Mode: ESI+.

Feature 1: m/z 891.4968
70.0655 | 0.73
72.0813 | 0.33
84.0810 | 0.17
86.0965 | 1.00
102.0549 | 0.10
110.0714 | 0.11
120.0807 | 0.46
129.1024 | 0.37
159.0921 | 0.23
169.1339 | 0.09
Tentative composition C44H68N8NaO10+. This ion alone may not settle the call. (p = 0.52). Retention time: 3.0 min.
Annotated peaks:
  70.0655 = C4H8N+
  72.0813 = C4H10N+
  84.0810 = C5H10N+
  86.0965 = C5H12N+
  102.0549 = C4H8NO2+
  110.0714 = C5H8N3+
  120.0807 = C8H10N+
  159.0921 = C10H11N2+
  169.1339 = C9H17N2O+

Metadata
Source: Mus musculus
Mass spectrometer: Q Exactive
Material: duodenum
Method: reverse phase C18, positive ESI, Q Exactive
Extract: methanol-water (1:1)
Dataset: ABX 3D Mouse Plates 1-16
Keywords: 3DMouse
